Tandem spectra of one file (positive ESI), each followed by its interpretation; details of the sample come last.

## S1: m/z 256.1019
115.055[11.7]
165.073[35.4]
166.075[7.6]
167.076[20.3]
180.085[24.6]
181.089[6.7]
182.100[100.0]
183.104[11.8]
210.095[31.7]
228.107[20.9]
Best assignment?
Neutral losses: CO to 228.107, CH2O2 to 210.095, C2H2O3 to 182.100. No confident formula. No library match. RT = 4.5 min

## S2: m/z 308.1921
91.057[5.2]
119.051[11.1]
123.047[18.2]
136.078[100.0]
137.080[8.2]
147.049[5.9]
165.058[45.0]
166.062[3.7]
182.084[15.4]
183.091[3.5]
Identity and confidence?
Candidate ion formulas, none certain: C14H30NO4S+ 0.16. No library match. RT = 5.3 min

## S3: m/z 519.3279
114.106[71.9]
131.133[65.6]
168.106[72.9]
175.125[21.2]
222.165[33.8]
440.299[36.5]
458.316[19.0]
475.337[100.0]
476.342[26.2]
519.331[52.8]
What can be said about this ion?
Neutral losses: CO2 to 475.337. No confident formula. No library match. RT = 5.3 min

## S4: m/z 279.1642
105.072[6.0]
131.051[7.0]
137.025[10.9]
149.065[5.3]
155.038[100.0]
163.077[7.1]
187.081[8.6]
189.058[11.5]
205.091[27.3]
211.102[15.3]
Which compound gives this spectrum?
Neutral losses: C5H8 to 211.102. Candidate ion formulas, none certain: C13H27O4S+ 0.25. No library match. RT = 5.4 min

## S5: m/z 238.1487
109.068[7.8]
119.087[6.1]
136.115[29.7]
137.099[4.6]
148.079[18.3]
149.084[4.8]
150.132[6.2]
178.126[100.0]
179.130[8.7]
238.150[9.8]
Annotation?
Neutral losses: C2H4O2 to 178.126. No confident formula. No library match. RT = 5.4 min

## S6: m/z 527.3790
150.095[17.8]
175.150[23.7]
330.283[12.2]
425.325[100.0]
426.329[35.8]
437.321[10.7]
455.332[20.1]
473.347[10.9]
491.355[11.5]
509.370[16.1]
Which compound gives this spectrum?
Neutral losses: H2O to 509.370, 2 H2O to 491.355, 3 H2O to 473.347. No confident formula. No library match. RT = 5.4 min

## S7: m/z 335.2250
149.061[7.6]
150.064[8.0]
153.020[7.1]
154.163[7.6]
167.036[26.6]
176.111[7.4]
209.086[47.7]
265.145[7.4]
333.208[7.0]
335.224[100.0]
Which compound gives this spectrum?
Tentative composition C20H31O4+. A better scan would help confirm this. RT = 6.0 min

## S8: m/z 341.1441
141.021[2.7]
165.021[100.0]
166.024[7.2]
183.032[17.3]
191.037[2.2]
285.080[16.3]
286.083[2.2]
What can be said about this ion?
[M+H]+ of C20H20O5; probably 6-Prenylnaringenin, CC(C)=CCc1c(O)cc2c(c1O)C(=O)CC(c1ccc(O)cc1)O2 or a near isomer. Likely class: Flavonoids. RT = 6.5 min.
Chance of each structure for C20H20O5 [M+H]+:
  8-Prenylnaringenin, CC(C)=CCc1c(O)cc(O)c2c1OC(c1ccc(O)cc1)CC2=O: 30%
  6-Prenylnaringenin, CC(C)=CCc1c(O)cc2c(c1O)C(=O)CC(c1ccc(O)cc1)O2: 21%
  something else: 49%
Fragment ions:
  165.021 = C8H5O4+ loss of C12H16O
  183.032 = C8H7O5+ loss of C12H14
  285.080 = C16H13O5+ loss of C4H8

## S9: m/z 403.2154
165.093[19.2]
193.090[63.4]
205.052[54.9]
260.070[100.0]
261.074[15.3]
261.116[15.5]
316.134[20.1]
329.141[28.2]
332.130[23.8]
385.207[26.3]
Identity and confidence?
Tentative composition C21H32NaO6+. This ion alone may not settle the call. Much of the strong signal is not assigned to this ion. RT = 6.6 min

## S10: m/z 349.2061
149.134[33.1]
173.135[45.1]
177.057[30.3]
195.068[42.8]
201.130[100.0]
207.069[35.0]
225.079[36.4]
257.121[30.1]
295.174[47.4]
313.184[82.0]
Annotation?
Tentatively Isocohumulone, CC(C)=CCC(=O)C1(O)C(O)=C(C(=O)C(C)C)C(=O)C1CC=C(C)C (C20H28O5, [M+H]+). RT = 6.6 min.
Chance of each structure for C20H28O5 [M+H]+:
  Isocohumulone, CC(C)=CCC(=O)C1(O)C(O)=C(C(=O)C(C)C)C(=O)C1CC=C(C)C: 56%
  CC(C)=CCC12CC(C(C)(C)O)C(C(=O)C(C(=O)C(C)C)=C1O)C2=O: 8%
  something else: 36%
Fragment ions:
  149.134 = C11H17+
  177.057 = C10H9O3+ loss of C10H20O2
  195.068 = C10H11O4+ loss of C10H18O
  201.130 = C14H17O+ loss of C6H12O4
  225.079 = C11H13O5+ loss of C9H16
  295.174 = C20H23O2+ loss of 3 H2O
  313.184 = C20H25O3+ loss of 2 H2O

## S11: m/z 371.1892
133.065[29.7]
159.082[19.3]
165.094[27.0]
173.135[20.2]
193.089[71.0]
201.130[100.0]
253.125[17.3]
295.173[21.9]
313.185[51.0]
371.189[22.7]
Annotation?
Candidate ion formulas, none certain: C19H31O5S+ 0.16. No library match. RT = 6.7 min

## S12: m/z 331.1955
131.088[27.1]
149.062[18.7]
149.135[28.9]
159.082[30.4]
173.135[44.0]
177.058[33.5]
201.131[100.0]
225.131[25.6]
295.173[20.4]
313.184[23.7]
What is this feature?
Likely formula C20H26O4 ([M+H]+, ion C20H27O4+). RT = 6.7 min.
Fragment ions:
  131.088 = C10H11+
  149.062 = C9H9O2+ loss of C11H18O2
  149.135 = C11H17+ loss of C9H10O4
  159.082 = C11H11O+ loss of C9H16O3
  173.135 = C13H17+ loss of C7H10O4
  295.173 = C20H23O2+ loss of 2 H2O
  313.184 = C20H25O3+ loss of H2O

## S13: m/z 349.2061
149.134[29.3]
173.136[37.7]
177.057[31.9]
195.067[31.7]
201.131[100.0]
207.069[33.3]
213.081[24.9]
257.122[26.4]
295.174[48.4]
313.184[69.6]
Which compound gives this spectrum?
Tentatively Isocohumulone, CC(C)=CCC(=O)C1(O)C(O)=C(C(=O)C(C)C)C(=O)C1CC=C(C)C (C20H28O5, [M+H]+). RT = 6.7 min.
Chance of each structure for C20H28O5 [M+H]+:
  Isocohumulone, CC(C)=CCC(=O)C1(O)C(O)=C(C(=O)C(C)C)C(=O)C1CC=C(C)C: 56%
  CC(C)=CCC12CC(C(C)(C)O)C(C(=O)C(C(=O)C(C)C)=C1O)C2=O: 8%
  something else: 36%
Fragment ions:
  149.134 = C11H17+
  177.057 = C10H9O3+ loss of C10H20O2
  195.067 = C10H11O4+ loss of C10H18O
  201.131 = C14H17O+ loss of C6H12O4
  313.184 = C20H25O3+ loss of 2 H2O

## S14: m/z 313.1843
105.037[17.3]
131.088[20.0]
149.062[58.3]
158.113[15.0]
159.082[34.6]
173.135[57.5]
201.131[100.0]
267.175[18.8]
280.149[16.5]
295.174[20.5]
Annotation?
Ion formula C20H25O3+; adduct and structure open. RT = 6.7 min.
Fragment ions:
  131.088 = C10H11+ loss of C10H14O3
  149.062 = C9H9O2+ loss of C11H16O
  159.082 = C11H11O+ loss of C9H14O2
  173.135 = C13H17+ loss of C7H8O3
  267.175 = C19H23O+ loss of CH2O2
  295.174 = C20H23O2+ loss of H2O

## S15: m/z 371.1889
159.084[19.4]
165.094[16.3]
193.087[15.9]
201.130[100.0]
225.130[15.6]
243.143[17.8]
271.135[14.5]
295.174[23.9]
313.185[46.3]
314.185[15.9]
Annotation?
Likely formula C20H28O5 ([M+Na]+, ion C20H28NaO5+). This ion alone may not settle the call. RT = 6.7 min.
Fragment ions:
  193.087 = C11H13O3+ loss of C9H15NaO2
  201.130 = C14H17O+ loss of C6H11NaO4
  225.130 = C16H17O+ loss of C4H11NaO4
  271.135 = C17H19O3+ loss of C3H9NaO2
  295.174 = C20H23O2+ loss of H5NaO3

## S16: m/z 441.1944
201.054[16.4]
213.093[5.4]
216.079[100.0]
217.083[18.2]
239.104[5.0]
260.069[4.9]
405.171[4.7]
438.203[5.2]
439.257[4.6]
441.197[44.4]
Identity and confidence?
Tentatively C=CCc1cc(OC)c(OC(C)C(O)c2cc(OC)c(OC)c(OC)c2)c(OC)c1 (C23H30O7, [M+Na]+). A better scan would help confirm this. RT = 6.7 min.
Chance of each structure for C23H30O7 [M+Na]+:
  C=CCc1cc(OC)c(OC(C)C(O)c2cc(OC)c(OC)c(OC)c2)c(OC)c1: 59%
  something else: 41%
Fragment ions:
  201.054 = C10H10NaO3+
  213.093 = C14H13O2+
  239.104 = C14H16NaO2+
  441.197 = C23H30NaO7+ (precursor)

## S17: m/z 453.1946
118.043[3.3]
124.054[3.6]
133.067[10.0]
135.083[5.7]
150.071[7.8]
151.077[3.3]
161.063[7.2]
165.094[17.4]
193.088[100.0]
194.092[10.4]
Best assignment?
Tentatively C=CCc1cc(OC)c(OC(C)C(OC(C)=O)c2ccc(OC)c(OC)c2)c(OC)c1 (C24H30O7, [M+Na]+). Likely class: Benzene and substituted derivatives. RT = 7.0 min.
Chance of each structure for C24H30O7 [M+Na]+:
  C=CCc1cc(OC)c(OC(C)C(OC(C)=O)c2ccc(OC)c(OC)c2)c(OC)c1: 54%
  C=CCc1ccc(OC)c(OC(C)C(OC(C)=O)c2ccc(OC)c(OC)c2)c1OC: 10%
  something else: 36%
Fragment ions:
  133.067 = C9H9O+
  135.083 = C9H11O+
  193.088 = C11H13O3+

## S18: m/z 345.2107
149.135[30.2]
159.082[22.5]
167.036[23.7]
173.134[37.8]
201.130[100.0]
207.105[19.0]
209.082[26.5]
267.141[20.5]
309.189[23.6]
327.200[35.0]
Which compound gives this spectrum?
Likely formula C21H28O4 ([M+H]+, ion C21H29O4+). RT = 7.0 min.
Fragment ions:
  159.082 = C11H11O+ loss of C10H18O3
  167.036 = C8H7O4+ loss of C13H22
  173.134 = C13H17+ loss of C8H12O4
  201.130 = C14H17O+ loss of C7H12O3
  209.082 = C11H13O4+ loss of C10H16
  267.141 = C18H19O2+ loss of C3H10O2
  309.189 = C21H25O2+ loss of 2 H2O
  327.200 = C21H27O3+ loss of H2O

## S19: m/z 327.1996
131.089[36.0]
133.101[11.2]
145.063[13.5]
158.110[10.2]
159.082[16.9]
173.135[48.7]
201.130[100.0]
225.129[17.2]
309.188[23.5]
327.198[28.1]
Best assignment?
Likely formula C21H26O3 ([M+H]+, ion C21H27O3+). RT = 7.0 min.
Fragment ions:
  133.101 = C10H13+ loss of C11H14O3
  159.082 = C11H11O+ loss of C10H16O2
  173.135 = C13H17+ loss of C8H10O3
  201.130 = C14H17O+ loss of C7H10O2
  225.129 = C16H17O+ loss of C5H10O2
  309.188 = C21H25O2+ loss of H2O
  327.198 = C21H27O3+ (precursor)

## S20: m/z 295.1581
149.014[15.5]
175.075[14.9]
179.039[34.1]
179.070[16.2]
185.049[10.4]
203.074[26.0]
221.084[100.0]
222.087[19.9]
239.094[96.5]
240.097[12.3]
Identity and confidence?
Neutral losses: C4H8 to 239.094. Candidate ion formulas, none certain: C17H19N4O+ 0.30. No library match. RT = 7.2 min

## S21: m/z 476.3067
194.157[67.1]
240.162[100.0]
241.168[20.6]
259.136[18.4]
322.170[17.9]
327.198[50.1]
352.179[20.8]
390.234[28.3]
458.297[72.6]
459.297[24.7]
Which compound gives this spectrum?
Likely formula C27H41NO6 ([M+H]+, ion C27H42NO6+). RT = 7.3 min.
Fragment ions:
  240.162 = C13H22NO3+
  259.136 = C16H19O3+
  322.170 = C17H24NO5+ loss of C10H18O
  327.198 = C21H27O3+ loss of C6H15NO3
  352.179 = C18H26NO6+ loss of C9H16
  390.234 = C22H32NO5+ loss of C5H10O
  458.297 = C27H40NO5+ loss of H2O

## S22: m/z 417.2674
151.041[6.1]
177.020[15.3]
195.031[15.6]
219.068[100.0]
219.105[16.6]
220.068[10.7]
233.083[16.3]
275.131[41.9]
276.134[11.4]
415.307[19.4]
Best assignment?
Likely formula C25H36O5 ([M+H]+, ion C25H37O5+). RT = 7.4 min.
Fragment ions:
  151.041 = C8H7O3+
  177.020 = C9H5O4+
  195.031 = C9H7O5+
  219.068 = C12H11O4+ loss of C13H26O
  233.083 = C13H13O4+ loss of C12H24O
  275.131 = C16H19O4+ loss of C9H18O

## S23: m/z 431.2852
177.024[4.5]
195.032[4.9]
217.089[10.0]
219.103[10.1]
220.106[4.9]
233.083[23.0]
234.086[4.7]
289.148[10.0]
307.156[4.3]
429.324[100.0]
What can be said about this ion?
Tentative composition C26H39O5+. A better scan would help confirm this. Much of the strong signal is not assigned to this ion. RT = 7.9 min

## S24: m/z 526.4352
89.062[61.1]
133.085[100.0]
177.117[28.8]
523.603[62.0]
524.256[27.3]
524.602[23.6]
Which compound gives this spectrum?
Ion formula C27H60NO8+; adduct and structure open. A better scan would help confirm this. RT = 8.2 min

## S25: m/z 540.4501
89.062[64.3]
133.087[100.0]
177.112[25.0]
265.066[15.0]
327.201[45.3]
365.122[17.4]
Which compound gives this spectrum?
[M+NH4]+ of C28H58O8; a weak lead is CCCCCCCCCCCCCCOCCOCCOCCOCCOCCOCCOCCO or something close to it. Likely class: Organooxygen compounds. RT = 8.5 min.
Chance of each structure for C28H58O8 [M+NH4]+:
  CCCCCCCCCCCCCCOCCOCCOCCOCCOCCOCCOCCO: 59%
  something else: 41%
Fragment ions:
  327.201 = C14H31O8+

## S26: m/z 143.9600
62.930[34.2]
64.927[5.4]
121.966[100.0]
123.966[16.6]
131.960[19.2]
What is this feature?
Likely inorganic or metal-containing ion. RT = 11.8 min

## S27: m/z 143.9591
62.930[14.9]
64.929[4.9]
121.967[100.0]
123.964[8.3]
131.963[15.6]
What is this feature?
Likely inorganic or metal-containing ion. RT = 11.9 min

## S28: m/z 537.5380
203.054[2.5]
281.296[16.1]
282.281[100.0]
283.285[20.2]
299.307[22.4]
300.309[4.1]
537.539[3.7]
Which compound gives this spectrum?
[M+H]+ of C34H68N2O2; a weak lead is N-[2-(hexadecanoylamino)ethyl]hexadecanamide, CCCCCCCCCCCCCCCC(=O)NCCNC(=O)CCCCCCCCCCCCCCC or something close to it. Likely class: Fatty Acyls. RT = 12.0 min.
Chance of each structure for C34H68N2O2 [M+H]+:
  N-[2-(hexadecanoylamino)ethyl]hexadecanamide, CCCCCCCCCCCCCCCC(=O)NCCNC(=O)CCCCCCCCCCCCCCC: 68%
  something else: 32%
Fragment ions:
  281.296 = C18H37N2+
  282.281 = C18H36NO+
  299.307 = C18H39N2O+
  537.539 = C34H69N2O2+ (precursor)

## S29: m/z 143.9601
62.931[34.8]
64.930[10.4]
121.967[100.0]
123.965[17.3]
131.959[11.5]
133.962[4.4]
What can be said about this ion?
Likely inorganic or metal-containing ion. RT = 12.0 min

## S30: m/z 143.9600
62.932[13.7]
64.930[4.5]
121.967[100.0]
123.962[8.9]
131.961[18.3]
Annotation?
Likely inorganic or metal-containing ion. RT = 12.0 min

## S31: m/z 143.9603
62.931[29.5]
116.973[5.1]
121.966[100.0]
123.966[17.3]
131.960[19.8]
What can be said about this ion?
Likely inorganic or metal-containing ion. RT = 12.3 min

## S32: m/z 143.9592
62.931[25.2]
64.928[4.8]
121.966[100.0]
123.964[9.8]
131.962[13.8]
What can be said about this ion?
Likely inorganic or metal-containing ion. RT = 12.3 min

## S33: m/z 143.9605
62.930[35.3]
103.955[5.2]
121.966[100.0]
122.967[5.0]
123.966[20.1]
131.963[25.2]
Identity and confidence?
Likely inorganic or metal-containing ion. RT = 12.8 min

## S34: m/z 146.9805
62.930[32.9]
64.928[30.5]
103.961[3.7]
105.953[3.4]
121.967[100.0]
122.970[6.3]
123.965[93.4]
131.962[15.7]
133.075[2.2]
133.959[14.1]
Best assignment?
Likely inorganic or metal-containing ion. RT = 13.2 min

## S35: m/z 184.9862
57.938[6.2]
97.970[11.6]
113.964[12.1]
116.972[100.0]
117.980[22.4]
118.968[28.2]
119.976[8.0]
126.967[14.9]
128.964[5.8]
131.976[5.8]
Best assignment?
Likely inorganic or metal-containing ion. RT = 13.3 min

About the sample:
Source given for the study: food fermentation metagenome
MS platform: maXis
Preparation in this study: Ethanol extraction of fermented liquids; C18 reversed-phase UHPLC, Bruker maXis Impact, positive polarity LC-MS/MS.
Extract: ethanol
Setting: beverage
Method: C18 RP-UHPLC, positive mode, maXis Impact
Material: Beer
Food ontology: complex
Study: GFOP - Food - Plate3 fermentedLQ
